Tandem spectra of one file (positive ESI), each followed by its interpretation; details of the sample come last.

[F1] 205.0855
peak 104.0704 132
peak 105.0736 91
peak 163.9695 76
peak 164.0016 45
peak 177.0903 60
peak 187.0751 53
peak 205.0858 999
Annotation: Best ion formula, uncertain: C12H13O3+. This scan alone may not settle the call. It comes off at 20.6 min.

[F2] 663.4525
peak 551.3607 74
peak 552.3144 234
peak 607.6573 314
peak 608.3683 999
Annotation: Composition C42H64O4P+; not identified further. This scan alone may not settle the call. Much of the strong signal is not assigned to this ion. It comes off at 21.0 min.

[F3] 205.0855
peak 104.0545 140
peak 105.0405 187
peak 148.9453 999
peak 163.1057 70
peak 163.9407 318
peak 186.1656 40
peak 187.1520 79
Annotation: Best ion formula, uncertain: C12H13O3+. This scan alone may not settle the call. Much of the strong signal is not assigned to this ion. It comes off at 21.3 min.

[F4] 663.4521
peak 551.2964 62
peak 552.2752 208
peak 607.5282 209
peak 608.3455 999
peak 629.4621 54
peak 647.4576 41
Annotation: Composition C42H64O4P+; not identified further. This scan alone may not settle the call. Much of the strong signal is not assigned to this ion. It comes off at 21.4 min.

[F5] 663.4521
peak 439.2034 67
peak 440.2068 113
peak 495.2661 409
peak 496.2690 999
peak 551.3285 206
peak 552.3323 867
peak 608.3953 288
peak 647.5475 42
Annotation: Likely Tris(2,4-di-tert-butylphenyl)phosphate, CC(C)(C)c1ccc(OP(=O)(Oc2ccc(C(C)(C)C)cc2C(C)(C)C)Oc2ccc(C(C)(C)C)cc2C(C)(C)C)c(C(C)(C)C)c1 (C42H63O4P, [M+H]+). Likely class: Organic phosphoric acids and derivatives. Confidence 0.82. It comes off at 21.3 min.
Possible structures for C42H63O4P [M+H]+ (probability): 0.82 Tris(2,4-di-tert-butylphenyl)phosphate, CC(C)(C)c1ccc(OP(=O)(Oc2ccc(C(C)(C)C)cc2C(C)(C)C)Oc2ccc(C(C)(C)C)cc2C(C)(C)C)c(C(C)(C)C)c1 | 0.18 not listed
Peak formulas, by exact mass: 439.2034 C26H32O4P+ | 495.2661 C30H40O4P+ | 551.3285 C34H48O4P+ | 552.3323 C34H49O4P+• | 608.3953 C38H57O4P+•

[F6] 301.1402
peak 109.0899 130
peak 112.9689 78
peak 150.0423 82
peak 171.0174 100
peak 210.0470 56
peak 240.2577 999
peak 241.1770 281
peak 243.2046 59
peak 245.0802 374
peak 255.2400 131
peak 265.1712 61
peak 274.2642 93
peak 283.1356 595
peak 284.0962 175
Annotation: Composition C16H22NaO4+; not identified further. Another ion of the same compound would help confirm this. It comes off at 20.0 min.

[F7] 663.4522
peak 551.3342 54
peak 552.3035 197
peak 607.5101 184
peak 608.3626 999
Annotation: Composition C42H64O4P+; not identified further. This scan alone may not settle the call. Much of the strong signal is not assigned to this ion. It comes off at 21.1 min.

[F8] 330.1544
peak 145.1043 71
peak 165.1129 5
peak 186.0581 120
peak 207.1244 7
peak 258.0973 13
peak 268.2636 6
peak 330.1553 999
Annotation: Formula candidates: C16H28NO2S2+ (score 0.87, explains 84%). Top candidate: [M+H]+ of C16H27NO2S2. Under C16H28NO2S2+: fragment formulas: 258.0973 C12H20NOS2+, 207.1244 C10H23S2+, 186.0581 C8H12NO2S+, 145.1043 C8H17S+. It comes off at 20.5 min.

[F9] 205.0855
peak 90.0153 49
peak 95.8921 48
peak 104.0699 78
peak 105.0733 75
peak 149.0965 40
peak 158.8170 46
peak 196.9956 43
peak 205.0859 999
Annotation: Best ion formula, uncertain: C12H13O3+. This scan alone may not settle the call. It comes off at 20.0 min.

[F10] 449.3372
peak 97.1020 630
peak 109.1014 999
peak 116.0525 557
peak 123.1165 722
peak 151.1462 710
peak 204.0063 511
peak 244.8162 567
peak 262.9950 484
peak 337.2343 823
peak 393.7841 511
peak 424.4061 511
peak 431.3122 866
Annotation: Best ion formula, uncertain: C26H45N2O4+. This scan alone may not settle the call. It comes off at 20.7 min.

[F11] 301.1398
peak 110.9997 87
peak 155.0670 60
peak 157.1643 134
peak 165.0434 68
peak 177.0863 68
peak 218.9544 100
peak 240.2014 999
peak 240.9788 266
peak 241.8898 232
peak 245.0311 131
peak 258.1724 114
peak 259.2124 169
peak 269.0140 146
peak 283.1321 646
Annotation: Composition C16H22NaO4+; not identified further. Another ion of the same compound would help confirm this. It comes off at 21.2 min.

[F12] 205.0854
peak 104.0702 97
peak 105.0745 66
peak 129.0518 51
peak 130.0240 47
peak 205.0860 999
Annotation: Best ion formula, uncertain: C12H13O3+. This scan alone may not settle the call. It comes off at 20.5 min.

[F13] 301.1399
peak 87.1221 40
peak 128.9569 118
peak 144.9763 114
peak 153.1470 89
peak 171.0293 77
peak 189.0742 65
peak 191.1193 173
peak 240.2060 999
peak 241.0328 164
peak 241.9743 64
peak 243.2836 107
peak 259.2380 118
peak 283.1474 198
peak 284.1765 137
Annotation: Composition C16H22NaO4+; not identified further. Another ion of the same compound would help confirm this. Much of the strong signal is not assigned to this ion. It comes off at 20.4 min.

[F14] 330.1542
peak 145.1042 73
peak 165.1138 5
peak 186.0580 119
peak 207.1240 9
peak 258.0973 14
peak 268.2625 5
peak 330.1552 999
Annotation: Formula candidates: C16H28NO2S2+ (score 0.63, explains 93%); C19H24NO2S+ (score 0.08, explains 80%). Top candidate: [M+H]+ of C16H27NO2S2. Under C16H28NO2S2+: peaks explained: 258.0973 C12H20NOS2+, 207.1240 C10H23S2+, 186.0580 C8H12NO2S+, 145.1042 C8H17S+. It comes off at 20.8 min.

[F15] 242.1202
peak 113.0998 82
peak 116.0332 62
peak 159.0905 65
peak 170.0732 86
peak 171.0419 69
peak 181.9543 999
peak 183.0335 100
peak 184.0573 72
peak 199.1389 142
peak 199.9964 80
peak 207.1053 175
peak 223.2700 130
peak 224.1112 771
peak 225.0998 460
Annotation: Neutral losses: H2O to 224.1112. It comes off at 21.4 min.

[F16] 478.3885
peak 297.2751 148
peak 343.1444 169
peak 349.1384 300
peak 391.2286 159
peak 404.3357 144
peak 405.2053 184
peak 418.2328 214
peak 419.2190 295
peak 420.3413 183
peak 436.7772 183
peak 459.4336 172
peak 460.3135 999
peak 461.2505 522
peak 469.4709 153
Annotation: Best ion formula, uncertain: C29H52NO4+. This scan alone may not settle the call. Much of the strong signal is not assigned to this ion. It comes off at 20.5 min.

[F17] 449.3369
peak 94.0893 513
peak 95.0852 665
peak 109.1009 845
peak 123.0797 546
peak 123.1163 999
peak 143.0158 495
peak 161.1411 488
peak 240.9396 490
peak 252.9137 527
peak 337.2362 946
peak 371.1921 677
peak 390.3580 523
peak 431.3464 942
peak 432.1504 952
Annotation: Best ion formula, uncertain: C26H45N2O4+. It comes off at 20.2 min.

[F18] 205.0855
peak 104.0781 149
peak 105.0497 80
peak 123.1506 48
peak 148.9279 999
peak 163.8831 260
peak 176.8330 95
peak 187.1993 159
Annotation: Best ion formula, uncertain: C12H13O3+. This scan alone may not settle the call. Much of the strong signal is not assigned to this ion. It comes off at 20.6 min.

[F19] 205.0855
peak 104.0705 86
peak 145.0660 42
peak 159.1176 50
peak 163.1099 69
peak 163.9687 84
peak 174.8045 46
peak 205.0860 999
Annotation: Best ion formula, uncertain: C12H13O3+. This scan alone may not settle the call. It comes off at 20.3 min.

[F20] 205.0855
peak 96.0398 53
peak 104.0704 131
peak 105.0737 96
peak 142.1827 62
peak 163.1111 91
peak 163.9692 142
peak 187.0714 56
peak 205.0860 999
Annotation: Best ion formula, uncertain: C12H13O3+. This scan alone may not settle the call. It comes off at 21.3 min.

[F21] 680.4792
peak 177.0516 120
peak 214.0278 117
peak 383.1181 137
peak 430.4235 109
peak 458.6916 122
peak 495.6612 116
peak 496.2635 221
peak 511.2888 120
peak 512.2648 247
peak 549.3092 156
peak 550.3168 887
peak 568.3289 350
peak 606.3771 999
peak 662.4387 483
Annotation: Best ion formula, uncertain: C42H67NO4P+. Another ion of the same compound would help confirm this. It comes off at 21.1 min.

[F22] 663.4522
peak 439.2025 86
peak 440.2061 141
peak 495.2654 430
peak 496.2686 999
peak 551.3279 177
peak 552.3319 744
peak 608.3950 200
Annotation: Likely Tris(2,4-di-tert-butylphenyl)phosphate, CC(C)(C)c1ccc(OP(=O)(Oc2ccc(C(C)(C)C)cc2C(C)(C)C)Oc2ccc(C(C)(C)C)cc2C(C)(C)C)c(C(C)(C)C)c1 (C42H63O4P, [M+H]+). Likely class: Organic phosphoric acids and derivatives. Confidence 0.82. It comes off at 21.1 min.
Possible structures for C42H63O4P [M+H]+ (probability): 0.82 Tris(2,4-di-tert-butylphenyl)phosphate, CC(C)(C)c1ccc(OP(=O)(Oc2ccc(C(C)(C)C)cc2C(C)(C)C)Oc2ccc(C(C)(C)C)cc2C(C)(C)C)c(C(C)(C)C)c1 | 0.18 not listed
Peak formulas, by exact mass: 439.2025 C26H32O4P+ | 495.2654 C30H40O4P+ | 551.3279 C34H48O4P+ | 552.3319 C34H49O4P+• | 608.3950 C38H57O4P+•

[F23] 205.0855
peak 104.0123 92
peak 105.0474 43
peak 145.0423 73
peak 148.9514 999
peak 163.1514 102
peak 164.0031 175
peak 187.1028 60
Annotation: Best ion formula, uncertain: C12H13O3+. This scan alone may not settle the call. Much of the strong signal is not assigned to this ion. It comes off at 20.0 min.

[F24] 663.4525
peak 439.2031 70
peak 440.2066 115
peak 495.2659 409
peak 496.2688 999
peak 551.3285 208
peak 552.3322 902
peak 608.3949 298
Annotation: Likely Tris(2,4-di-tert-butylphenyl)phosphate, CC(C)(C)c1ccc(OP(=O)(Oc2ccc(C(C)(C)C)cc2C(C)(C)C)Oc2ccc(C(C)(C)C)cc2C(C)(C)C)c(C(C)(C)C)c1 (C42H63O4P, [M+H]+). Confidence 0.82. It comes off at 20.9 min.
Possible structures for C42H63O4P [M+H]+ (probability): 0.82 Tris(2,4-di-tert-butylphenyl)phosphate, CC(C)(C)c1ccc(OP(=O)(Oc2ccc(C(C)(C)C)cc2C(C)(C)C)Oc2ccc(C(C)(C)C)cc2C(C)(C)C)c(C(C)(C)C)c1 | 0.18 not listed
Peak formulas, by exact mass: 439.2031 C26H32O4P+ | 495.2659 C30H40O4P+ | 551.3285 C34H48O4P+ | 552.3322 C34H49O4P+• | 608.3949 C38H57O4P+•

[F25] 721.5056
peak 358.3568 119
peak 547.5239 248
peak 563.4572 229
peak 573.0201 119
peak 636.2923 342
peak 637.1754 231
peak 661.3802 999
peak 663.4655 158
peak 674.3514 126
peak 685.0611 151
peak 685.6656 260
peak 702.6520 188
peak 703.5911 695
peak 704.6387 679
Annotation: Best ion formula, uncertain: C38H73O12+. This scan alone may not settle the call. It comes off at 21.4 min.

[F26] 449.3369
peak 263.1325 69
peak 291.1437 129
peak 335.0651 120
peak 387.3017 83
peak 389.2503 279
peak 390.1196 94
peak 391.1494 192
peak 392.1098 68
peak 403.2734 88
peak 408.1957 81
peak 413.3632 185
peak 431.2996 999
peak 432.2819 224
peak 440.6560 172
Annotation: Best ion formula, uncertain: C26H45N2O4+. It comes off at 20.2 min.

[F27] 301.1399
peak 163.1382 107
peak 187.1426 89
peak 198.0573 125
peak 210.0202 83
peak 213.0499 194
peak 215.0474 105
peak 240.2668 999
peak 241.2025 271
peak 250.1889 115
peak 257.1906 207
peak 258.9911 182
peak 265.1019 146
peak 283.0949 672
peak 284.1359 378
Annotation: Composition C16H22NaO4+; not identified further. Another ion of the same compound would help confirm this. It comes off at 21.0 min.

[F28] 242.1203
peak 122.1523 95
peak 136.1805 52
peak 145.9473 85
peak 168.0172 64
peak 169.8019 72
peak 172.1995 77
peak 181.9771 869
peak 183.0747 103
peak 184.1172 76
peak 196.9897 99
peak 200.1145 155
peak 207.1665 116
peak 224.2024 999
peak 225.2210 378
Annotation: Best ion formula, uncertain: C12H20NO2S+. This scan alone may not settle the call. Much of the strong signal is not assigned to this ion. It comes off at 20.6 min.

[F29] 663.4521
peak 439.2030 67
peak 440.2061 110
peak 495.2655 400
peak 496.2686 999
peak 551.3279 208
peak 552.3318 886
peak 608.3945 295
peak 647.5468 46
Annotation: Likely Tris(2,4-di-tert-butylphenyl)phosphate, CC(C)(C)c1ccc(OP(=O)(Oc2ccc(C(C)(C)C)cc2C(C)(C)C)Oc2ccc(C(C)(C)C)cc2C(C)(C)C)c(C(C)(C)C)c1 (C42H63O4P, [M+H]+). It comes off at 21.4 min.

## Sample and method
Acquired on: LTQ Velos ETD
Run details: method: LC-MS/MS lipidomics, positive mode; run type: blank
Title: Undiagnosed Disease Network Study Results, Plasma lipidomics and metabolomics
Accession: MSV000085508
